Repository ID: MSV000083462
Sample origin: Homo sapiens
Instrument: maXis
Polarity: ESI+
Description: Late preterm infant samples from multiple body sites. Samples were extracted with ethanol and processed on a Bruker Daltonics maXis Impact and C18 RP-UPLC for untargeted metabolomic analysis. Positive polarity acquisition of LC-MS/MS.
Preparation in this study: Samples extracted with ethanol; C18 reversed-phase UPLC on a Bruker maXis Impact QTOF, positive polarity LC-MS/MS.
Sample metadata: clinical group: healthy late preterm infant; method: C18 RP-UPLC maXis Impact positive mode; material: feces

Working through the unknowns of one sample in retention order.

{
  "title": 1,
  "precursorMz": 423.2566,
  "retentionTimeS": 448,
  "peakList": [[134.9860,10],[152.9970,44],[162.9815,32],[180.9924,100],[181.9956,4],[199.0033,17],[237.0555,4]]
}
Ion formula C20H40O7P+; adduct and structure open. A better scan would help confirm this. Much of the strong signal is not assigned to this ion.

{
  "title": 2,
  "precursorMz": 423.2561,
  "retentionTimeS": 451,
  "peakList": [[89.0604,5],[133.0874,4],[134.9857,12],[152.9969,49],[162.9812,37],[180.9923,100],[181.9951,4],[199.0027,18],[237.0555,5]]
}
Ion formula C20H40O7P+; adduct and structure open. A better scan would help confirm this.

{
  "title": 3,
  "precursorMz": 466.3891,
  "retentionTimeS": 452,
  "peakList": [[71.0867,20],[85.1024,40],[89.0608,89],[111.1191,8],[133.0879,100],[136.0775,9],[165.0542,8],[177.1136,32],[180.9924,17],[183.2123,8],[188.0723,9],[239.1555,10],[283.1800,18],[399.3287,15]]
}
By mass alone: 89.0608 C4H9O2+, 85.1024 C6H13+, 71.0867 C5H11+.

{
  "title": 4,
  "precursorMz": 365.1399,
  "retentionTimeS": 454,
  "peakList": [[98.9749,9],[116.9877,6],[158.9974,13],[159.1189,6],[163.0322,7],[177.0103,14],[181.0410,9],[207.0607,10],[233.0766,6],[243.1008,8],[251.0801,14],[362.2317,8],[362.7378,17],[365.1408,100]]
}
Best ion formula, uncertain: C20H22NaO5+. A better scan would help confirm this.

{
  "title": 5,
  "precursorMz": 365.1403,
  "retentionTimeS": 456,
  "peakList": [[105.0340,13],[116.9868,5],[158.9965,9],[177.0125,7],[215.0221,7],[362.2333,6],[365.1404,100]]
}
Best ion formula, uncertain: C20H22NaO5+. A better scan would help confirm this.

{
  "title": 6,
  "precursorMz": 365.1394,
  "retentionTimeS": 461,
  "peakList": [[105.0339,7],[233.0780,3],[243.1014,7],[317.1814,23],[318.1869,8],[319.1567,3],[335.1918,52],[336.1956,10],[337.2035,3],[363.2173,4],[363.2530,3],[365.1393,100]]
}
Best ion formula, uncertain: C20H22NaO5+. A better scan would help confirm this.

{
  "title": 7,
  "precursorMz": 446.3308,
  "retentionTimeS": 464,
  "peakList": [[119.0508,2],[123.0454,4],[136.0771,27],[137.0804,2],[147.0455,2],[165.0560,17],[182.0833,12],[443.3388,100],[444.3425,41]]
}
Ion formula C27H44NO4+; adduct and structure open. Much of the strong signal is not assigned to this ion.

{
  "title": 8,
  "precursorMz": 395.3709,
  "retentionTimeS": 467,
  "peakList": [[81.0702,25,"C6H9+"],[95.0864,30,"C7H11+"],[105.0709,29,"C8H9+"],[107.0857,22,"C8H11+"],[131.0868,30,"C10H11+"],[133.1021,50,"C10H13+"],[145.1025,96,"C11H13+"],[147.1183,52,"C11H15+"],[157.1031,28,"C12H13+"],[159.1187,100,"C12H15+"],[173.1342,29,"C13H17+"],[185.1347,18,"C14H17+"],[199.1496,20,"C15H19+ (loss of C14H28)"],[395.3716,72,"C29H47+ precursor"]]
}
Best ion formula, uncertain: C29H47+. Confidence 0.88.
Possible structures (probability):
  0.19 Ikshusterol, CCC(CCC(C)C1CCC2C3C(O)C=C4CC(O)CCC4(C)C3CCC12C)C(C)C as [M+H-2H2O]+
  0.04 Stigmast-4-ene-3,6-diol, CCC(CCC(C)C1CCC2C3CC(O)C4=CC(O)CCC4(C)C3CCC12C)C(C)C as [M+H-2H2O]+
  0.04 CCC(CCC(C)C1CCC2C3C=CC4=CC=CCC4(C)C3CCC12C)C(C)C as [M+H]+
  0.73 other

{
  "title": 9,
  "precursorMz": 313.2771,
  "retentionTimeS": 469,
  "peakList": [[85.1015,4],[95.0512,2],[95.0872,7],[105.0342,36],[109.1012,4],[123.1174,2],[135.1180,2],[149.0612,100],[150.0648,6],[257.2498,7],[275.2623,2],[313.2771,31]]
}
Best ion formula, uncertain: C19H37O3+. A better scan would help confirm this.

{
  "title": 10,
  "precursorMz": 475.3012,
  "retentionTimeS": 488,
  "peakList": [[147.1202,2],[175.0162,3],[251.0489,79],[252.0517,14],[269.0569,2],[307.1110,100,"C16H20O4P+ (loss of C12H24)"],[308.1169,18],[363.1746,87,"C20H28O4P+ (loss of C8H16)"],[364.1780,18],[365.1799,5],[419.2360,5,"C24H36O4P+ (loss of C4H8)"],[420.2472,3],[473.3342,4],[475.3061,4]]
}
C28H44O4P+; most likely C28H43O4P as [M+H]+. No structure assigned. Confidence 0.90.
Possible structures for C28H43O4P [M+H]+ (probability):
  0.30 bis(2,4-ditert-butylphenyl) hydrogen phosphate, CC(C)(C)c1ccc(OP(=O)(O)Oc2ccc(C(C)(C)C)cc2C(C)(C)C)c(C(C)(C)C)c1
  0.07 bis(2,6-ditert-butylphenyl) hydrogen phosphate, CC(C)(C)c1cccc(C(C)(C)C)c1OP(=O)(O)Oc1c(C(C)(C)C)cccc1C(C)(C)C
  0.04 CC(C)(C)CC(C)(C)c1ccc(OP(=O)(O)Oc2ccc(C(C)(C)CC(C)(C)C)cc2)cc1
  0.03 bis(3,5-ditert-butylphenyl) hydrogen phosphate, CC(C)(C)c1cc(OP(=O)(O)Oc2cc(C(C)(C)C)cc(C(C)(C)C)c2)cc(C(C)(C)C)c1
  0.56 other

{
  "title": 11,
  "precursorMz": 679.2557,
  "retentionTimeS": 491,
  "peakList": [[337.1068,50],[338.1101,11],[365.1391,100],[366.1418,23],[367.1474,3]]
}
Formula candidates: C40H39O10+, score 0.13.

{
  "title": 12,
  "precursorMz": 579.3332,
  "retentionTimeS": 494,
  "peakList": [[152.9962,7,"C3H6O5P+"],[162.9808,9,"C4H4O5P+"],[180.9910,51,"C4H6O6P+"],[199.0023,9],[216.9909,8,"C7H6O6P+"],[219.0067,9],[235.0022,34],[237.0546,11],[244.9855,20,"C8H6O7P+"],[262.9972,100],[263.9999,10],[309.2834,8],[319.0608,16],[449.1967,8,"C20H34O9P+ (loss of C8H18O)"]]
}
Best ion formula, uncertain: C28H52O10P+. Confidence 0.67.

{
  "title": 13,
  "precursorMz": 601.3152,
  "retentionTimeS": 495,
  "peakList": [[179.0696,11],[259.0360,13],[315.0994,35],[316.1025,5],[443.1831,3,"C19H33NaO8P+ (loss of C9H18O2)"],[471.1790,9,"C20H33NaO9P+ (loss of C8H18O)"],[499.2459,10],[500.2492,3],[501.2607,4],[527.2405,14,"C24H41NaO9P+ (loss of C4H10O)"],[528.2452,4],[545.2518,16,"C24H43NaO10P+ (loss of C4H8)"],[546.2555,5],[601.3154,100,"C28H51NaO10P+ precursor"]]
}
C28H51NaO10P+; most likely C28H51O10P as [M+Na]+. No structure assigned. Confidence 0.85.

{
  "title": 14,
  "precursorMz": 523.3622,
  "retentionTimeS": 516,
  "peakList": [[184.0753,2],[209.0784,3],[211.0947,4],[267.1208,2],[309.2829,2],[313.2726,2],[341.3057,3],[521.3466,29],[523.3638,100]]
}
Best ion formula, uncertain: C28H52NaO7+.

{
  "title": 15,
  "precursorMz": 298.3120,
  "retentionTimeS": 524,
  "peakList": [[97.1017,7,"C7H13+"],[102.0902,5],[256.2650,85,"C16H34NO+ (loss of C3H6)"],[257.2685,17],[280.3053,5],[298.3123,100,"C19H40NO+ precursor"]]
}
C19H40NO+; most likely C19H39NO as [M+H]+. No structure assigned. Confidence 0.88.

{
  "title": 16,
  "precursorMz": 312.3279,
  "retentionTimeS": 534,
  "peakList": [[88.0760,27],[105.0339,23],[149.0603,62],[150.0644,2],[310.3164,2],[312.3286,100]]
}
Ion formula C20H42NO+; adduct and structure open. A better scan would help confirm this.

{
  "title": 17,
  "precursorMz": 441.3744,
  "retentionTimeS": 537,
  "peakList": [[135.0813,3,"C9H11O+"],[135.1179,5,"C10H15+"],[149.0958,6,"C10H13O+"],[177.1621,3],[189.1647,3,"C14H21+"],[191.1794,4,"C14H23+"],[233.1917,6,"C16H25O+"],[235.1685,3,"C15H23O2+"],[287.2405,9,"C20H31O+ (loss of C10H18O)"],[423.3623,3,"C30H47O+ (loss of H2O)"],[438.3448,4],[438.5037,3],[439.5064,3],[441.3738,100,"C30H49O2+ precursor"]]
}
[M+H]+ of C30H48O2; best candidate, uncertain: 11-oxo-alpha-amyrin, CC1CCC2(C)CCC3(C)C(=CC(=O)C4C5(C)CCC(O)C(C)(C)C5CCC43C)C2C1C. Confidence 0.70.
Possible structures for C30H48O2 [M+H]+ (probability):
  0.70 11-oxo-alpha-amyrin, CC1CCC2(C)CCC3(C)C(=CC(=O)C4C5(C)CCC(O)C(C)(C)C5CCC43C)C2C1C
  0.16 11-oxo-beta-amyrin, CC1(C)CCC2(C)CCC3(C)C(=CC(=O)C4C5(C)CCC(O)C(C)(C)C5CCC43C)C2C1
  0.14 other

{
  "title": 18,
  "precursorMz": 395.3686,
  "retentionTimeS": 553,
  "peakList": [[81.0703,28,"C6H9+"],[95.0849,27,"C7H11+"],[107.0856,22,"C8H11+"],[109.1028,20,"C8H13+"],[131.0864,39,"C10H11+"],[133.1020,50,"C10H13+"],[145.1016,100,"C11H13+"],[147.1176,62,"C11H15+"],[157.1004,29],[159.1175,97,"C12H15+"],[161.1333,26,"C12H17+"],[173.1334,37,"C13H17+"],[213.1654,29,"C16H21+ (loss of C13H26)"],[395.3686,88,"C29H47+ precursor"]]
}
Best ion formula, uncertain: C29H47+. Confidence 0.88.
Possible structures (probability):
  0.19 Ikshusterol, CCC(CCC(C)C1CCC2C3C(O)C=C4CC(O)CCC4(C)C3CCC12C)C(C)C as [M+H-2H2O]+
  0.04 Stigmast-4-ene-3,6-diol, CCC(CCC(C)C1CCC2C3CC(O)C4=CC(O)CCC4(C)C3CCC12C)C(C)C as [M+H-2H2O]+
  0.04 CCC(CCC(C)C1CCC2C3C=CC4=CC=CCC4(C)C3CCC12C)C(C)C as [M+H]+
  0.73 other

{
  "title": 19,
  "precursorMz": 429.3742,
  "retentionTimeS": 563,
  "peakList": [[95.0857,9,"C7H11+"],[109.1014,8,"C8H13+"],[121.0630,6],[123.1177,6,"C9H15+"],[135.1163,5,"C10H15+"],[145.1014,6,"C11H13+"],[147.1169,8,"C11H15+"],[149.1340,6,"C11H17+"],[157.1025,5,"C12H13+"],[159.1166,11,"C12H15+"],[175.1103,12],[393.3560,12,"C29H45+ (loss of 2 H2O)"],[411.3615,24,"C29H47O+ (loss of H2O)"],[429.3736,100,"C29H49O2+ precursor"]]
}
Tentatively CCC(CCC(C)C1CCC2C3C(=O)C=C4CC(O)CCC4(C)C3CCC12C)C(C)C or a related isomer (C29H48O2, [M+H]+). Confidence 0.50.
Possible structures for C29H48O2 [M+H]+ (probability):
  0.24 CCC(CCC(C)C1CCC2C3C(=O)C=C4CC(O)CCC4(C)C3CCC12C)C(C)C
  0.10 6alpha-hydroxystigmast-4-en-3-one, CCC(CCC(C)C1CCC2C3CC(O)C4=CC(=O)CCC4(C)C3CCC12C)C(C)C
  0.05 CCC(CCC(C)C1CCC2C3C(C=O)=C4CC(O)CCC4(C)C3CCC12C)C(C)C
  0.61 other

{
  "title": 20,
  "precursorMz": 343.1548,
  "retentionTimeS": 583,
  "peakList": [[105.0337,100,"C7H5O+"],[105.0713,5,"C8H9+"],[106.0357,7],[163.0760,80,"C10H11O2+ (loss of C10H12O3)"],[164.0819,11],[341.2707,6]]
}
[M+H]+ of C20H22O5; best candidate, uncertain: Di(propylene glycol) dibenzoate, CC(COCC(C)OC(=O)c1ccccc1)OC(=O)c1ccccc1. Confidence 0.60.
Possible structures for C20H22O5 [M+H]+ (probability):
  0.60 Di(propylene glycol) dibenzoate, CC(COCC(C)OC(=O)c1ccccc1)OC(=O)c1ccccc1
  0.11 2-(2-benzoyloxypropoxy)propyl benzoate, CC(COC(=O)c1ccccc1)OCC(C)OC(=O)c1ccccc1
  0.10 3-(3-benzoyloxypropoxy)propyl benzoate, O=C(OCCCOCCCOC(=O)c1ccccc1)c1ccccc1
  0.09 2-(1-benzoyloxypropan-2-yloxy)propyl benzoate, CC(COC(=O)c1ccccc1)OC(C)COC(=O)c1ccccc1
  0.10 other

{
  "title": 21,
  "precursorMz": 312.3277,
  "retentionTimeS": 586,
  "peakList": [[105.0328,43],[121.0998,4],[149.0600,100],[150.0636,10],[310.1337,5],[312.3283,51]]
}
Best ion formula, uncertain: C20H42NO+. This spectrum alone may not be enough to confirm it. Much of the strong signal is not assigned to this ion.

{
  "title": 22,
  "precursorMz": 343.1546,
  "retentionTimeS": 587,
  "peakList": [[105.0336,100,"C7H5O+"],[106.0380,5],[163.0758,86,"C10H11O2+ (loss of C10H12O3)"],[164.0800,10],[340.3591,21],[341.2758,10],[341.3607,18]]
}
[M+H]+ of C20H22O5; best candidate, uncertain: Di(propylene glycol) dibenzoate, CC(COCC(C)OC(=O)c1ccccc1)OC(=O)c1ccccc1. Confidence 0.59.
Possible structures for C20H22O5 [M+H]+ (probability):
  0.59 Di(propylene glycol) dibenzoate, CC(COCC(C)OC(=O)c1ccccc1)OC(=O)c1ccccc1
  0.11 2-(2-benzoyloxypropoxy)propyl benzoate, CC(COC(=O)c1ccccc1)OCC(C)OC(=O)c1ccccc1
  0.10 3-(3-benzoyloxypropoxy)propyl benzoate, O=C(OCCCOCCCOC(=O)c1ccccc1)c1ccccc1
  0.09 2-(1-benzoyloxypropan-2-yloxy)propyl benzoate, CC(COC(=O)c1ccccc1)OC(C)COC(=O)c1ccccc1
  0.11 other

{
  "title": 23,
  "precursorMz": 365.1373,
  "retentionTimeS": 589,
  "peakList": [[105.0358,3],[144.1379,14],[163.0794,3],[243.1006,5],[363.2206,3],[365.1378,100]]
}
Best ion formula, uncertain: C20H22NaO5+. A better scan would help confirm this.

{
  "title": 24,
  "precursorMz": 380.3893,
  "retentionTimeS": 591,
  "peakList": [[142.1220,8,"C8H16NO+"],[156.1401,19,"C9H18NO+"],[380.3906,100,"C25H50NO+ precursor"]]
}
Ion formula C25H50NO+; adduct and structure open. A better scan would help confirm this. Confidence 0.94.

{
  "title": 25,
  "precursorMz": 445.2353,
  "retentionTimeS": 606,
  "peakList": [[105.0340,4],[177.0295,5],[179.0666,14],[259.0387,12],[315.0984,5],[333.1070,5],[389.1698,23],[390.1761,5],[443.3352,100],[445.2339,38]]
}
Best ion formula, uncertain: C20H39NaO7P+. Much of the strong signal is not assigned to this ion.

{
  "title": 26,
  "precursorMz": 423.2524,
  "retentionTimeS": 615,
  "peakList": [[152.9947,44,"C3H6O5P+"],[162.9796,43,"C4H4O5P+"],[180.9911,100,"C4H6O6P+"],[199.0029,10],[237.0524,6,"C8H14O6P+ (loss of C12H26O)"],[311.1298,8,"C12H24O7P+ (loss of C8H16)"],[420.4154,17],[421.4245,11]]
}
[M+H]+ of C20H39O7P; best candidate, uncertain: dibutyl 2-dibutoxyphosphorylbutanedioate, CCCCOC(=O)CC(C(=O)OCCCC)P(=O)(OCCCC)OCCCC. Confidence 0.61.
Possible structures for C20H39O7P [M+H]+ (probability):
  0.61 dibutyl 2-dibutoxyphosphorylbutanedioate, CCCCOC(=O)CC(C(=O)OCCCC)P(=O)(OCCCC)OCCCC
  0.39 other

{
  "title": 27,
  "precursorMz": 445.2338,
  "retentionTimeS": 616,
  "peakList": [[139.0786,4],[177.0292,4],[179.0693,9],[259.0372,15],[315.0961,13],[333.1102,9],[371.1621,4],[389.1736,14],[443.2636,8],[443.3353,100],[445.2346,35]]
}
Best ion formula, uncertain: C20H39NaO7P+. Much of the strong signal is not assigned to this ion.

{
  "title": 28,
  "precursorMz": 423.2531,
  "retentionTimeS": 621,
  "peakList": [[134.9830,10],[147.1165,4,"C11H15+"],[152.9948,50,"C3H6O5P+"],[162.9791,26,"C4H4O5P+"],[180.9904,100,"C4H6O6P+"],[181.9915,6],[199.0045,9],[237.0530,10,"C8H14O6P+ (loss of C12H26O)"],[348.3310,5],[420.3846,7],[420.4209,17],[421.4232,7]]
}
[M+H]+ of C20H39O7P; best candidate, uncertain: dibutyl 2-dibutoxyphosphorylbutanedioate, CCCCOC(=O)CC(C(=O)OCCCC)P(=O)(OCCCC)OCCCC. Class: Organic phosphonic acids and derivatives. Confidence 0.62.
Possible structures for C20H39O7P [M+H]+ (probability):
  0.62 dibutyl 2-dibutoxyphosphorylbutanedioate, CCCCOC(=O)CC(C(=O)OCCCC)P(=O)(OCCCC)OCCCC
  0.38 other

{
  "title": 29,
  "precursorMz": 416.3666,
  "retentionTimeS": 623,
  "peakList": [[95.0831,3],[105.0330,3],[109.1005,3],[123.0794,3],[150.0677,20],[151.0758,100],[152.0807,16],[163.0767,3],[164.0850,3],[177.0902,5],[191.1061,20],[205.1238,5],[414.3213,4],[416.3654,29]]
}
Formula candidates: C26H46N3O+, score 0.53. The first would be C26H45N3O as [M+H]+.
